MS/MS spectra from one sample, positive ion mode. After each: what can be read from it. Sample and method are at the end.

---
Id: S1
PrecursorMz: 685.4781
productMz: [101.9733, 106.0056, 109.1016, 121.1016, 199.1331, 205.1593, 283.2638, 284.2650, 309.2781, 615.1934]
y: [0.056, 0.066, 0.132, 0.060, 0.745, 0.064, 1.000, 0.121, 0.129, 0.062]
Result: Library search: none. Formula candidates: C36H71NaO8P+ 0.66. The first would be C36H71O8P as [M+Na]+. Assuming C36H71NaO8P+: fragments: 309.2781 C18H38NaO2+, 283.2638 C18H35O2+, 205.1593 C14H21O+, 199.1331 C11H19O3+, 121.1016 C9H13+, 109.1016 C8H13+. tR 19.8 min.

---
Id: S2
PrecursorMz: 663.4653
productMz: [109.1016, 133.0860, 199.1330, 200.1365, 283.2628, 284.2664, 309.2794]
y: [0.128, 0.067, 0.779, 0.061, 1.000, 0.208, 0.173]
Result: Ion formula C33H68NaO11+; adduct and structure open. Another ion of the same compound would help confirm this. tR 19.9 min.

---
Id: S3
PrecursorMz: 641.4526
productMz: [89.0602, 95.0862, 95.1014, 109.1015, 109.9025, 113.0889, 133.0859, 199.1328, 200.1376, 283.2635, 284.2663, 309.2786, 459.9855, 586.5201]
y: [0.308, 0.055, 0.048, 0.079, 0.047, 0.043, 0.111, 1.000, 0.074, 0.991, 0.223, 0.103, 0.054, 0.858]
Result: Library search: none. No confident formula. Low-mass fragments fit 109.1015 C8H13+, 95.0862 C7H11+, 89.0602 C4H9O2+. tR 19.9 min.

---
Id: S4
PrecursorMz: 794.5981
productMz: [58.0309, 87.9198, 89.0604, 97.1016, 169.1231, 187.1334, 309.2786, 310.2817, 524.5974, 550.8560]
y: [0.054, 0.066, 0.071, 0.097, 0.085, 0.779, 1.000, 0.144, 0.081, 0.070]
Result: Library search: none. No confident formula. Low-mass fragments fit 169.1231 C10H17O2+, 97.1016 C7H13+, 89.0604 C4H9O2+. tR 20.0 min.

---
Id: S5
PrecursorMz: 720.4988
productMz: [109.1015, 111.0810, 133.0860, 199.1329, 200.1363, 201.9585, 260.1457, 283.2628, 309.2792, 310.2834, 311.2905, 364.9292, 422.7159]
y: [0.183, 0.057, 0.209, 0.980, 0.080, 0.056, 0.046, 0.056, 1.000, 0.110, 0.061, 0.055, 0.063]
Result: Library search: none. No confident formula. Low-mass fragments fit 111.0810 C7H11O+, 109.1015 C8H13+. tR 20.3 min.

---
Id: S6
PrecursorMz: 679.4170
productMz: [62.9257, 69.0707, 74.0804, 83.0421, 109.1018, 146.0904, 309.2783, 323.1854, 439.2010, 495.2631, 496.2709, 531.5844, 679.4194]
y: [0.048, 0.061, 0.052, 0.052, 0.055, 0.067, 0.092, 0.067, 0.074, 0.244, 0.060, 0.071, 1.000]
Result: Ion formula probably C39H60NaO8+. Another ion of the same compound would help confirm this. tR 20.3 min.

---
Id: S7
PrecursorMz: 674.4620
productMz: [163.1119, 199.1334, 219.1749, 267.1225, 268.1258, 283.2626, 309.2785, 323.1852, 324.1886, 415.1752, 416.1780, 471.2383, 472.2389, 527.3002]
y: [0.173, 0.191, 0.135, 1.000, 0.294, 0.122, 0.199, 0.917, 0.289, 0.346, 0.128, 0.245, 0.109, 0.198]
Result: Ion formula probably C39H64NO8+. tR 20.3 min.

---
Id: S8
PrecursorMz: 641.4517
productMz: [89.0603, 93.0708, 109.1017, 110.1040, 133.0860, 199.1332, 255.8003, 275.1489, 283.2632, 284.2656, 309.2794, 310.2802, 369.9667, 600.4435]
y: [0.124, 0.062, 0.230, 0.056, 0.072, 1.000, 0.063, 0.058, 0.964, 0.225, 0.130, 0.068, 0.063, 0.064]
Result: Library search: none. No confident formula. Low-mass fragments fit 109.1017 C8H13+, 93.0708 C7H9+, 89.0603 C4H9O2+. tR 20.4 min.

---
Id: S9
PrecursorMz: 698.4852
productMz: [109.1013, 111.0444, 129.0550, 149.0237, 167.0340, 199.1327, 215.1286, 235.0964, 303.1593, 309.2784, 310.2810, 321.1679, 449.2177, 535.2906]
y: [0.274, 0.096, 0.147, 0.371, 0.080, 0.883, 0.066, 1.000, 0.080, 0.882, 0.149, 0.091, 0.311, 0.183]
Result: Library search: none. No confident formula. Low-mass fragments fit 129.0550 C6H9O3+, 111.0444 C6H7O2+, 109.1013 C8H13+. tR 20.4 min.

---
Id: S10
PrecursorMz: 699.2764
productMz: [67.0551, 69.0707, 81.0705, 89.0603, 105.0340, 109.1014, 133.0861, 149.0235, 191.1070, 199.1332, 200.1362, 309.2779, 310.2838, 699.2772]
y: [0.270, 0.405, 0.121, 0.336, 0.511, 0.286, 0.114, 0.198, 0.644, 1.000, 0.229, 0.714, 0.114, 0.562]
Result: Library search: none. Formula candidates: C38H44NaO11+ 0.16. Low-mass fragments fit 109.1014 C8H13+, 89.0603 C4H9O2+, 81.0705 C6H9+, 69.0707 C5H9+, 67.0551 C5H7+. tR 20.4 min.

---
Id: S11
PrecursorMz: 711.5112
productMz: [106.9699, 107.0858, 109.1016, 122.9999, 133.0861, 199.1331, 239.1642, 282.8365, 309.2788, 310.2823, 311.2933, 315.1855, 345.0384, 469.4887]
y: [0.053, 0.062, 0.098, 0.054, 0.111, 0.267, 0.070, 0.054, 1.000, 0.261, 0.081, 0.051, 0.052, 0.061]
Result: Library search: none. No confident formula. Low-mass fragments fit 109.1016 C8H13+, 107.0858 C8H11+. tR 20.5 min.

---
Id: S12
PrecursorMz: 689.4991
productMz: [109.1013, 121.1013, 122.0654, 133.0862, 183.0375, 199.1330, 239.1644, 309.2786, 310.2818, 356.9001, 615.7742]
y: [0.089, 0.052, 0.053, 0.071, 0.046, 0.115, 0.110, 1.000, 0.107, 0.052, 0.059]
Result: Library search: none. No confident formula. Low-mass fragments fit 133.0862 C6H13O3+, 121.1013 C9H13+, 109.1013 C8H13+. tR 20.6 min.

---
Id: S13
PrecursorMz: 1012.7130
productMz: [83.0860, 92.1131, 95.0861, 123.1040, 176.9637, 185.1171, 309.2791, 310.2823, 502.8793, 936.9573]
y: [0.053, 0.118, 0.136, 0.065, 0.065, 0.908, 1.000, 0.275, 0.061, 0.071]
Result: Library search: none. No confident formula. Low-mass fragments fit 95.0861 C7H11+, 83.0860 C6H11+. tR 20.7 min.

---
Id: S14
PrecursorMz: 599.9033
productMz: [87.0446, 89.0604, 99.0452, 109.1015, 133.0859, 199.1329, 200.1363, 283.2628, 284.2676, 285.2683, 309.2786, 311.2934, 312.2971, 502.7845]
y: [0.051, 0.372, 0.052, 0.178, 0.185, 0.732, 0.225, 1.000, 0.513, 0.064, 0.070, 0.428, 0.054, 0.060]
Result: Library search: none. No confident formula. Low-mass fragments fit 109.1015 C8H13+, 99.0452 C5H7O2+, 89.0604 C4H9O2+, 87.0446 C4H7O2+. tR 20.7 min.

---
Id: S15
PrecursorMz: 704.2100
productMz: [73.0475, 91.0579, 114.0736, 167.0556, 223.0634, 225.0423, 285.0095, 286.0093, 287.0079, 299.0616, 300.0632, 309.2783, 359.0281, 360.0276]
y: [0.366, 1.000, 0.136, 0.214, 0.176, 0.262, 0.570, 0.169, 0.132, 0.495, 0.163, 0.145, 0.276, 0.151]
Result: Likely siloxane background ion. (p = 0.95). tR 20.7 min.

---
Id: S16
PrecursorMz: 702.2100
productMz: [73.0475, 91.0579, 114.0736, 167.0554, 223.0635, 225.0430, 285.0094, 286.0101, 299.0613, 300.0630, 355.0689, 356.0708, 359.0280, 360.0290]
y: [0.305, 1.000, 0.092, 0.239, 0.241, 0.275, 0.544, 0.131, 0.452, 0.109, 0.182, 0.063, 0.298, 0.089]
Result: Likely siloxane background ion. (p = 0.95). tR 20.8 min.

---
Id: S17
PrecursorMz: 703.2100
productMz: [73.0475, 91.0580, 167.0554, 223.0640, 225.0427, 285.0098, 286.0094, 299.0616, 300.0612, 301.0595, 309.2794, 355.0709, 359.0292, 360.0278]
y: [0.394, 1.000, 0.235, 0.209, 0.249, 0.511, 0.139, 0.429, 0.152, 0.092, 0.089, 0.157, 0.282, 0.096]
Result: Likely siloxane background ion. (p = 0.95). tR 20.9 min.

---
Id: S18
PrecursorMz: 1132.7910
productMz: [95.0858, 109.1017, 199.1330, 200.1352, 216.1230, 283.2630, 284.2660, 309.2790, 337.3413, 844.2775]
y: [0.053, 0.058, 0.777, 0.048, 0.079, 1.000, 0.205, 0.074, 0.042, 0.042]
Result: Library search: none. No confident formula. Low-mass fragments fit 109.1017 C8H13+, 95.0858 C7H11+. tR 20.9 min.

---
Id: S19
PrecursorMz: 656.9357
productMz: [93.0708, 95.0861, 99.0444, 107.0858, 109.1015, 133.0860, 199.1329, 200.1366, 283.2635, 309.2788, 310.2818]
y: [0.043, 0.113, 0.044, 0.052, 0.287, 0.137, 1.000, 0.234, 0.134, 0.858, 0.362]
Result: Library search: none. No confident formula. Low-mass fragments fit 109.1015 C8H13+, 107.0858 C8H11+, 95.0861 C7H11+. tR 20.9 min.

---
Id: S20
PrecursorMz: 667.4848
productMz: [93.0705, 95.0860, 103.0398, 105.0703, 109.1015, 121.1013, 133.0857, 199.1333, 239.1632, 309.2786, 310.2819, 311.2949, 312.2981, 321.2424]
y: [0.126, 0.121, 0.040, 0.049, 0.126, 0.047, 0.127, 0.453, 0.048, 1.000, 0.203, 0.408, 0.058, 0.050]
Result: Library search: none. No confident formula. Low-mass fragments fit 109.1015 C8H13+, 95.0860 C7H11+, 93.0705 C7H9+. tR 21.0 min.

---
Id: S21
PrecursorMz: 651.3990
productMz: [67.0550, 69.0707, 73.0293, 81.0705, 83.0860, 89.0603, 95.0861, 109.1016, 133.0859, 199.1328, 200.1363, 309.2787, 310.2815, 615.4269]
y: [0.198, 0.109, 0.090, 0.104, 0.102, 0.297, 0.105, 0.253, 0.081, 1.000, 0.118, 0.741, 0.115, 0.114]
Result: Ion C35H61ClNaO7+, likely [M+Na]+ of C35H61ClO7; structure open. This scan alone may not settle the call. (p = 0.75). tR 21.0 min.
Peaks:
- 67.0550: C5H7+
- 69.0707: C5H9+
- 73.0293: C3H5O2+
- 81.0705: C6H9+
- 83.0860: C6H11+
- 95.0861: C7H11+
- 109.1016: C8H13+
- 199.1328: C11H19O3+
- 615.4269: C35H60NaO7+ (loss of HCl)
Structure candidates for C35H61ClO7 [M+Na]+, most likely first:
- CCC(CCC(C)C1CCC2C3CC(Cl)C4(O)CC(OC5OC(CO)C(O)C(O)C5O)CCC4(C)C3CCC12C)C(C)C (0.33)
- none of these (0.67)

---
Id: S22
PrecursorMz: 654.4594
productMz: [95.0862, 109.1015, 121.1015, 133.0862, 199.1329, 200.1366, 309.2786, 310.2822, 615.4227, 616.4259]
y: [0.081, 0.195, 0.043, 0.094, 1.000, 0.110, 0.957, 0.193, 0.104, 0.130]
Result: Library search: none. No confident formula. Low-mass fragments fit 109.1015 C8H13+, 95.0862 C7H11+. tR 21.0 min.

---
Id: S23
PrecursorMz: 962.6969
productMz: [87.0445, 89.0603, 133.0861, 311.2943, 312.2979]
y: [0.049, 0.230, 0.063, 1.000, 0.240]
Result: Ion C48H100NO17+, likely [M+NH4]+ of C48H96O17; structure open. tR 21.1 min.

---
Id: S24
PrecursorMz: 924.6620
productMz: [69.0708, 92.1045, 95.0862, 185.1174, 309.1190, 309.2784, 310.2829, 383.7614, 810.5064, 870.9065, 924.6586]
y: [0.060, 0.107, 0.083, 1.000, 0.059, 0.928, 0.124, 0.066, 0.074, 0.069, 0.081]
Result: Ion formula probably C48H94NO15+. tR 21.1 min.

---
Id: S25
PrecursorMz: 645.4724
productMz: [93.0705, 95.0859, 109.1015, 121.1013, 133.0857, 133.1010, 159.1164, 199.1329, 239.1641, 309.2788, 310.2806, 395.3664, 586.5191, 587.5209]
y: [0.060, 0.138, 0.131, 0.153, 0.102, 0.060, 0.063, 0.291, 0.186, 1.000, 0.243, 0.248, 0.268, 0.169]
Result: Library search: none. No confident formula. Low-mass fragments fit 133.1010 C10H13+, 121.1013 C9H13+, 109.1015 C8H13+, 95.0859 C7H11+, 93.0705 C7H9+. tR 21.2 min.

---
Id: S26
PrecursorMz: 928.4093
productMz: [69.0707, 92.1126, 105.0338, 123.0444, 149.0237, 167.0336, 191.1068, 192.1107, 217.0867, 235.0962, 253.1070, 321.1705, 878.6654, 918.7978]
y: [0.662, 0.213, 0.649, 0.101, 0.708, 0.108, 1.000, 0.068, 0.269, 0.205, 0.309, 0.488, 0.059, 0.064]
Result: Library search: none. No confident formula. Low-mass fragments fit 123.0444 C7H7O2+, 69.0707 C5H9+. tR 21.2 min.

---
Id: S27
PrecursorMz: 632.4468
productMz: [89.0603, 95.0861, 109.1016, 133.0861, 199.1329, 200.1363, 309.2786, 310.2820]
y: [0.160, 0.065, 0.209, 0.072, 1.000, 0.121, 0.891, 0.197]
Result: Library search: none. No confident formula. Low-mass fragments fit 109.1016 C8H13+, 95.0861 C7H11+, 89.0603 C4H9O2+. tR 21.2 min.

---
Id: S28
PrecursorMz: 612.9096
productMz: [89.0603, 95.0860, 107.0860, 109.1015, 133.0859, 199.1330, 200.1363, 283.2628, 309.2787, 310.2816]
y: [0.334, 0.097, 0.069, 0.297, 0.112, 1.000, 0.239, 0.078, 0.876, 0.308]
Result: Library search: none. No confident formula. Low-mass fragments fit 109.1015 C8H13+, 107.0860 C8H11+, 95.0860 C7H11+, 89.0603 C4H9O2+. tR 21.3 min.

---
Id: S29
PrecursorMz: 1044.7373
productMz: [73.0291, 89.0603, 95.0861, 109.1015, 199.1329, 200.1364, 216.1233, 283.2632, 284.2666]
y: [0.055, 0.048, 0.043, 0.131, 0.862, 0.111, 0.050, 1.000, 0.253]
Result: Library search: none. No confident formula. Low-mass fragments fit 109.1015 C8H13+, 73.0291 C3H5O2+. tR 21.3 min.

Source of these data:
Organism: Theonella swinhoei
Instrument: Q Exactive
Study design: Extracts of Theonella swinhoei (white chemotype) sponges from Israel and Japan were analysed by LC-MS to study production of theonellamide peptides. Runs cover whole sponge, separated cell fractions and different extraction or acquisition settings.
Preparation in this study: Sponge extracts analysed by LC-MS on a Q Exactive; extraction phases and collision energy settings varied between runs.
Material: sponge tissue
Dataset: Theonella swinhoei (white chemotype)
